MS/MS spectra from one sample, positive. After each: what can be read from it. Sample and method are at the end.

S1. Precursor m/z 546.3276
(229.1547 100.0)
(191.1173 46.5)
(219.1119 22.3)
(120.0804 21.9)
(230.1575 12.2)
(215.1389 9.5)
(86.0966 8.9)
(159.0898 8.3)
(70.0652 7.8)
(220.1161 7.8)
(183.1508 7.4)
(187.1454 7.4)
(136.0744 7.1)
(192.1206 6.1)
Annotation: Likely formula C28H43N5O6 ([M+H]+, ion C28H44N5O6+). Elutes at 230 s.

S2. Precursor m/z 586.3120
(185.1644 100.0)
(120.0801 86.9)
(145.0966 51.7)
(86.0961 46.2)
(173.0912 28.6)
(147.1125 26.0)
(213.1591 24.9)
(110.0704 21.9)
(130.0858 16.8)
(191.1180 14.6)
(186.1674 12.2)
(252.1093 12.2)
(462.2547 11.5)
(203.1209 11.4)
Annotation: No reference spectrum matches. Formula: undetermined. Low-mass fragments fit 173.0912 C7H13N2O3+, 147.1125 C6H15N2O2+, 145.0966 C6H13N2O2+, 130.0858 C6H12NO2+, 110.0704 C5H8N3+, 86.0961 C5H12N+. Elutes at 228 s.

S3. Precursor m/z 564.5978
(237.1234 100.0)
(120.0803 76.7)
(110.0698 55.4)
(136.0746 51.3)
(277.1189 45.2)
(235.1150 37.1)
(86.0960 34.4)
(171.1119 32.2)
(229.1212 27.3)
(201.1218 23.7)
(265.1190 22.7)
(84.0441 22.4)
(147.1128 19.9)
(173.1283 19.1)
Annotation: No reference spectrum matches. Formula: undetermined. Low-mass fragments fit 171.1119 C8H15N2O2+, 86.0960 C5H12N+, 84.0441 C4H6NO+. Elutes at 220 s.

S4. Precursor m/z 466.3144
(335.2350 100.0) "C24H31O+"
(337.2515 64.3) "C24H33O+"
(227.1426 47.8) "C16H19O+"
(353.2456 42.1) "C24H33O2+"
(159.1159 33.2) "C12H15+"
(317.2259 32.6) "C24H29+"
(412.2843 31.5) "C26H38NO3+"
(410.2678 29.5)
(336.2379 27.9)
(355.2624 27.5) "C24H35O2+"
(428.2780 26.5)
(319.2419 24.4) "C24H31+"
(161.1316 23.7) "C12H17+"
(338.2551 23.3)
Annotation: Tentatively glycocholic acid, CC(CCC(=O)NCC(=O)O)C1CCC2C3C(O)CC4CC(O)CCC4(C)C3CC(O)C12C or a related isomer (C26H43NO6, [M+H]+). Class: Steroids and steroid derivatives. Estimated probability 0.69. Elutes at 267 s.
Possible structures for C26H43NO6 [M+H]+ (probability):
- glycohyocholic acid, CC(CCC(=O)NCC(=O)O)C1CCC2C3C(O)C(O)C4CC(O)CCC4(C)C3CCC12C, p=0.18
- glycocholic acid, CC(CCC(=O)NCC(=O)O)C1CCC2C3C(O)CC4CC(O)CCC4(C)C3CC(O)C12C, p=0.05
- CC(CCC(=O)O)C1CCC2C3C(O)CC4CC(O)CC(C(=O)CN)C4(C)C3CC(O)C12C, p=0.04
- none of these, p=0.73

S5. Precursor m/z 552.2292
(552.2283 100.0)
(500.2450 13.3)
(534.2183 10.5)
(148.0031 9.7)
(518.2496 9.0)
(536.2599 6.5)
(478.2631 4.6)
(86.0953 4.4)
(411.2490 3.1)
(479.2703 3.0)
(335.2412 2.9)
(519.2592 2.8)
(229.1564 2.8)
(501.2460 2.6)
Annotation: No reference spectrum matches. Formula: undetermined. Losses from the precursor: H2O to 534.2183. Low-mass fragments fit 86.0953 C5H12N+. Elutes at 246 s.

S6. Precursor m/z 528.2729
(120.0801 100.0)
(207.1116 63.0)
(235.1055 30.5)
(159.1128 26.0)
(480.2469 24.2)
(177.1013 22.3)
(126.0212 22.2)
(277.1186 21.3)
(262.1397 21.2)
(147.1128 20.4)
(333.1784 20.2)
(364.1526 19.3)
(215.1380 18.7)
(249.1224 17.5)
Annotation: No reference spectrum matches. Formula: undetermined. Elutes at 231 s.

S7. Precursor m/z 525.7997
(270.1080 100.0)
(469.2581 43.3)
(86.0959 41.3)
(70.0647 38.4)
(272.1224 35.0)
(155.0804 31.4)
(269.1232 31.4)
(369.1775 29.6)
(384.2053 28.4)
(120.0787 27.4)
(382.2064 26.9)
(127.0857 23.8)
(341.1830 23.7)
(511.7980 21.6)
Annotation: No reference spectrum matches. Formula: undetermined. Low-mass fragments fit 86.0959 C5H12N+, 70.0647 C4H8N+. Elutes at 247 s.

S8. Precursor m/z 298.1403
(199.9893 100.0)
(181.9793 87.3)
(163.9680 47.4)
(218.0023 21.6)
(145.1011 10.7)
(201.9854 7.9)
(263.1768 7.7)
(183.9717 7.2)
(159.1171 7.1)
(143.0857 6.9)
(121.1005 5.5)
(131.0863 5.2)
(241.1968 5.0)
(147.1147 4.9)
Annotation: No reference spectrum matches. Formula: undetermined. Low-mass fragments fit 145.1011 C11H13+, 121.1005 C9H13+. Elutes at 241 s.

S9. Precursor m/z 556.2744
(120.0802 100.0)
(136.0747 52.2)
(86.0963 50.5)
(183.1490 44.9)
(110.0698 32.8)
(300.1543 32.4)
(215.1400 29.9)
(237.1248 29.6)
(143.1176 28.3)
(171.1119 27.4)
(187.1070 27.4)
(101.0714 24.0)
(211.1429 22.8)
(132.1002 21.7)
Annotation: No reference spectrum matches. Formula: undetermined. Low-mass fragments fit 171.1119 C8H15N2O2+, 143.1176 C7H15N2O+, 86.0963 C5H12N+. Elutes at 223 s.

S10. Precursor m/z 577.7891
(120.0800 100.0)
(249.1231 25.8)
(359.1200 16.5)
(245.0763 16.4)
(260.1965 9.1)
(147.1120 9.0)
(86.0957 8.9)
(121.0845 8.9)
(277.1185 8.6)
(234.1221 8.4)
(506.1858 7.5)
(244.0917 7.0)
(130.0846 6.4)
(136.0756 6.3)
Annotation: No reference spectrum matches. Formula: undetermined. Low-mass fragments fit 147.1120 C6H15N2O2+, 136.0756 C8H10NO+, 86.0957 C5H12N+. Elutes at 218 s.

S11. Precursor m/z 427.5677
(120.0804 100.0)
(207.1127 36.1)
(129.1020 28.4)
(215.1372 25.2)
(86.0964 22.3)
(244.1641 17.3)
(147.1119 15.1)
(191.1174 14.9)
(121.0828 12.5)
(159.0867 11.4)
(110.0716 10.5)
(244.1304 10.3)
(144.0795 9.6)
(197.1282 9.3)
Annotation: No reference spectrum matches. Formula: undetermined. Low-mass fragments fit 147.1119 C6H15N2O2+, 144.0795 C10H10N+, 129.1020 C6H13N2O+, 86.0964 C5H12N+. Elutes at 225 s.

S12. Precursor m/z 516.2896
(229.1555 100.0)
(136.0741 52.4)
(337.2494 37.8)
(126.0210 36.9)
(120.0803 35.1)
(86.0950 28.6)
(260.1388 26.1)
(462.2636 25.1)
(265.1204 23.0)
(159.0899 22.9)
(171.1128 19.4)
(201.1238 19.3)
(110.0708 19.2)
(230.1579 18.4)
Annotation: Tentative composition C26H44NO7S+. The selected precursor is its M+2 isotope peak. Elutes at 225 s.

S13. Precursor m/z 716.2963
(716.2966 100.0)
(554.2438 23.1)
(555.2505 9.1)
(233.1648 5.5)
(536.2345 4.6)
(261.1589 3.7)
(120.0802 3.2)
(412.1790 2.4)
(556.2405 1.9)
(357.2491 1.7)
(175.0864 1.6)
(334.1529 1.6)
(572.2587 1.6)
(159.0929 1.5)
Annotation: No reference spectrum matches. Formula: undetermined. Losses from the precursor: C6H10O5 to 554.2438. Elutes at 249 s.

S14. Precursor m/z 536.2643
(411.2495 100.0) "C24H36NaO4+"
(148.0029 99.7)
(536.2628 34.1) "precursor"
(412.2529 28.5)
(518.2534 25.2) "C26H41NNaO6S+"
(479.2650 23.9) "C24H42NNaO5S+•"
(534.2205 21.9)
(393.2385 20.4)
(335.2354 18.6)
(480.2597 14.1)
(500.2433 13.3)
(478.2617 12.1) "C26H40NO5S+"
(126.0217 11.8) "C2H8NO3S+"
(353.2474 10.5)
Annotation: Composition C26H43NNaO7S+; not identified further. This scan alone may not settle the call. Estimated probability 0.97. Elutes at 245 s.

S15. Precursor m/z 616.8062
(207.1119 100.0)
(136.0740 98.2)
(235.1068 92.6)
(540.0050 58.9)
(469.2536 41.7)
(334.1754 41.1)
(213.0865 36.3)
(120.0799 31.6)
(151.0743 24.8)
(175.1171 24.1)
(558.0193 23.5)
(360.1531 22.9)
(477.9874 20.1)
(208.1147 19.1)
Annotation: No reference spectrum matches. Formula: undetermined. Elutes at 254 s.

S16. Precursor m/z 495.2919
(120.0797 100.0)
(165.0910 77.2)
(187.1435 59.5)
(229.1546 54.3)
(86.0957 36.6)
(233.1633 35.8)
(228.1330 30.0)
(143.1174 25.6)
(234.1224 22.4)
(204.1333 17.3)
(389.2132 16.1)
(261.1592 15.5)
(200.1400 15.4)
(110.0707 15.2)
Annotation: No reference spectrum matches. Formula: undetermined. Low-mass fragments fit 143.1174 C7H15N2O+, 110.0707 C5H8N3+, 86.0957 C5H12N+. Elutes at 223 s.

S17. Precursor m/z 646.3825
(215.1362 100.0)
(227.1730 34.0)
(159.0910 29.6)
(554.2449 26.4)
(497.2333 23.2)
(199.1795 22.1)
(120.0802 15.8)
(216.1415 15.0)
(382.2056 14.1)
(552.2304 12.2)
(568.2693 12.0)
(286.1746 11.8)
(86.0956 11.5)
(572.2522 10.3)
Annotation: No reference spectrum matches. Formula: undetermined. Low-mass fragments fit 159.0910 C10H11N2+, 86.0956 C5H12N+. Elutes at 254 s.

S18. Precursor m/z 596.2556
(462.2662 100.0)
(337.2517 48.3) "C24H33O+"
(463.2686 28.0)
(319.2413 14.7) "C24H31+"
(126.0211 13.6) "C2H8NO3S+"
(338.2550 13.1)
(572.2542 12.1)
(208.0626 10.9) "C7H14NO4S+"
(227.1422 10.6) "C16H19O+"
(464.2683 9.3)
(480.2758 7.3) "C22H42NO10+"
(227.1769 5.6)
(213.1636 5.6) "C16H21+"
(209.1321 5.4) "C16H17+"
Annotation: Tentatively 3-Sulfocholyltaurine, CC(CCC(=O)NCCS(=O)(=O)O)C1CCC2C3C(O)CC4CC(OS(=O)(=O)O)CCC4(C)C3CC(O)C12C or a related isomer (C26H45NO10S2, [M+H]+). Estimated probability 0.52. Elutes at 230 s.
Possible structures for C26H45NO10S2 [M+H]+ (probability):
- 3-Sulfocholyltaurine, CC(CCC(=O)NCCS(=O)(=O)O)C1CCC2C3C(O)CC4CC(OS(=O)(=O)O)CCC4(C)C3CC(O)C12C, p=0.40
- CC(CCC(=O)NCCS(=O)(=O)O)C1CCC2C3C(OS(=O)(=O)O)CC4CC(O)CCC4(C)C3CC(O)C12C, p=0.13
- CC(CCC(=O)NCCS(=O)(=O)O)C1CCC2C3C(OS(=O)(=O)O)C(O)C4CC(O)CCC4(C)C3CCC12C, p=0.06
- none of these, p=0.41

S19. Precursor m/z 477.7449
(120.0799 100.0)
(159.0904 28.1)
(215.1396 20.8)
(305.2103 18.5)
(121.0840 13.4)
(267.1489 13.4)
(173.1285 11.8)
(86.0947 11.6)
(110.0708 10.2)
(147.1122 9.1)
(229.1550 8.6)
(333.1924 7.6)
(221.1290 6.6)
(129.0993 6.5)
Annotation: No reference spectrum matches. Formula: undetermined. Low-mass fragments fit 159.0904 C10H11N2+, 147.1122 C6H15N2O2+, 110.0708 C5H8N3+. Elutes at 218 s.

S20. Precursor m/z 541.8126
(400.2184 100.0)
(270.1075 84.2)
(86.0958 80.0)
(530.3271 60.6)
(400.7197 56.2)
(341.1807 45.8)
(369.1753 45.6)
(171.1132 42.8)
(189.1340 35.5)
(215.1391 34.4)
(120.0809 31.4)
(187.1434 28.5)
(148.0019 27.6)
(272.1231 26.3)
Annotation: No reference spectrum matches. Formula: undetermined. Low-mass fragments fit 86.0958 C5H12N+. Elutes at 220 s.

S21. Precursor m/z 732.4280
(415.2536 100.0) "C19H35N4O6+"
(562.3282 35.0)
(298.1766 27.6) "C15H20N7+"
(120.0797 26.1)
(280.1646 23.3) "C14H22N3O3+"
(231.1684 20.3) "C11H23N2O3+"
(185.0907 18.9) "C8H13N2O3+"
(171.1128 18.8) "C8H15N2O2+"
(318.1801 18.7) "C17H24N3O3+"
(416.2581 17.6)
(143.1167 17.2) "C7H15N2O+"
(201.1211 16.4)
(314.1514 15.4) "C22H20NO+"
(332.1601 14.4)
Annotation: Likely formula C36H57N7O9 ([M+H]+, ion C36H58N7O9+). Estimated probability 0.90. Elutes at 241 s.

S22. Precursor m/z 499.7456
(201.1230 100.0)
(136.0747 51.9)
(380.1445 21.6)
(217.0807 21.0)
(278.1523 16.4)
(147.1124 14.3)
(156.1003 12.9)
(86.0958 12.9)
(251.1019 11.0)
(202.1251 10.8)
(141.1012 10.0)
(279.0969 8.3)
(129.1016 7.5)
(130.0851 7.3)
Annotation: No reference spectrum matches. Formula: undetermined. Low-mass fragments fit 147.1124 C6H15N2O2+, 129.1016 C6H13N2O+, 86.0958 C5H12N+. Elutes at 220 s.

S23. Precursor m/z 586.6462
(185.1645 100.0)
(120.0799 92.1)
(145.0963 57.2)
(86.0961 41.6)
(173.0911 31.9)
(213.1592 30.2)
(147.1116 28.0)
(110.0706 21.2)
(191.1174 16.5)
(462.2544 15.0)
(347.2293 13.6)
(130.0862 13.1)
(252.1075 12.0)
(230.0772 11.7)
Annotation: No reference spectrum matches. Formula: undetermined. Low-mass fragments fit 173.0911 C7H13N2O3+, 147.1116 C6H15N2O2+, 145.0963 C6H13N2O2+, 130.0862 C6H12NO2+, 110.0706 C5H8N3+, 86.0961 C5H12N+. Elutes at 226 s.

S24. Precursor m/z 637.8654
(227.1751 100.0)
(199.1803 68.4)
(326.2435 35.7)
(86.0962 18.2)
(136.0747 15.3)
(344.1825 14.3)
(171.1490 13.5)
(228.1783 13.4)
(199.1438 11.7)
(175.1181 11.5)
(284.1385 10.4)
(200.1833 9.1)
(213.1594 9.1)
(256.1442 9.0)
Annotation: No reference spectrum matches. Formula: undetermined. Low-mass fragments fit 171.1490 C9H19N2O+, 86.0962 C5H12N+. Elutes at 239 s.

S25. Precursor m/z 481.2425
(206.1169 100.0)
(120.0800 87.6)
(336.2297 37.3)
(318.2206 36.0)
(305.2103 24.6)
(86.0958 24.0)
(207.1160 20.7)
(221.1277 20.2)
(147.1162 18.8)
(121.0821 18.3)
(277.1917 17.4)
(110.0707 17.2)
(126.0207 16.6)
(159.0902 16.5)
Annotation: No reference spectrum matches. Formula: undetermined. Losses from the precursor: C6H8O6 to 305.2103. Low-mass fragments fit 159.0902 C10H11N2+, 147.1162 C11H15+, 110.0707 C5H8N3+, 86.0958 C5H12N+. Elutes at 219 s.

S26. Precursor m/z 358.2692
(86.0962 100.0) "C5H12N+"
(199.1820 45.8)
(120.0782 24.2)
(245.1825 22.3)
(171.1136 11.5)
(143.1182 8.8)
(132.1008 8.7) "C6H14NO2+"
(146.1161 8.7) "C7H16NO2+"
(227.1757 8.6)
(84.0426 7.4)
(84.0815 6.8)
(246.1950 6.7) "C15H24N3+"
(87.0976 6.5)
(129.0993 6.5)
Annotation: Tentatively Leu-Leu-Ile, CCC(C)C(NC(=O)C(CC(C)C)NC(=O)C(N)CC(C)C)C(=O)O or a related isomer (C18H35N3O4, [M+H]+). This scan alone may not settle the call. Estimated probability 0.50. Elutes at 224 s.
Possible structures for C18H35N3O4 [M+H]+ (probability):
- Leu-leu-leu, CC(C)CC(N)C(=O)NC(CC(C)C)C(=O)NC(CC(C)C)C(=O)O, p=0.12
- Leu-Leu-Ile, CCC(C)C(NC(=O)C(CC(C)C)NC(=O)C(N)CC(C)C)C(=O)O, p=0.03
- Ile-Ile-Ile, CCC(C)C(N)C(=O)NC(C(=O)NC(C(=O)O)C(C)CC)C(C)CC, p=0.03
- none of these, p=0.82

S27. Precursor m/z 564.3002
(120.0798 100.0)
(86.0957 51.1) "C5H12N+"
(249.1226 47.1) "C13H17N2O3+"
(277.1157 44.2)
(175.1068 30.3) "C7H15N2O3+"
(155.0811 25.1) "C7H11N2O2+"
(159.0911 24.0) "C10H11N2+"
(215.1410 23.3)
(136.0756 19.4) "C8H10NO+"
(129.1017 17.2) "C6H13N2O+"
(562.2868 16.5)
(288.1873 16.4)
(187.1082 16.1)
(143.1212 15.6)
Annotation: Likely formula C27H41N5O8 ([M+H]+, ion C27H42N5O8+). Estimated probability 0.90. Elutes at 223 s.
Possible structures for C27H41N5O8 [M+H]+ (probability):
- CC(C)CC(NC(=O)C(CCC(=O)O)NC(=O)C(N)Cc1ccccc1)C(=O)NCC(=O)NC(C(=O)O)C(C)C (in silico), p=0.12
- none of these, p=0.88

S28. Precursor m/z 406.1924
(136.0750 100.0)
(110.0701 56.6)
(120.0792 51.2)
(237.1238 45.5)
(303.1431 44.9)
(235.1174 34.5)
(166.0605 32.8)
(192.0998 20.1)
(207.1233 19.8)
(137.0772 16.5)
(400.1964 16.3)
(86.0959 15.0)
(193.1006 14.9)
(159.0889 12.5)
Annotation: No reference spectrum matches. Formula: undetermined. Low-mass fragments fit 136.0750 C8H10NO+, 110.0701 C5H8N3+, 86.0959 C5H12N+. Elutes at 225 s.

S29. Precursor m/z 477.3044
(199.1797 100.0) "C11H23N2O+"
(284.1233 92.1) "C12H18N3O5+"
(86.0959 72.9) "C5H12N+"
(155.0809 63.4) "C7H11N2O2+"
(227.1747 38.2) "C12H23N2O2+"
(397.2074 30.5)
(221.1277 26.6) "C12H17N2O2+"
(120.0795 25.2)
(218.1486 22.5) "C9H20N3O3+"
(369.2118 20.5)
(256.1297 20.0) "C14H19NNaO2+"
(147.1125 19.3) "C6H15N2O2+"
(331.2331 17.6)
(215.1375 16.8) "C10H19N2O3+"
Annotation: Likely formula C23H42N4O5 ([M+Na]+, ion C23H42N4NaO5+). Class: Polypeptides. This ion alone may not settle the call. Estimated probability 0.82. Elutes at 223 s.

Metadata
Source: Mus musculus
MS platform: impact
Run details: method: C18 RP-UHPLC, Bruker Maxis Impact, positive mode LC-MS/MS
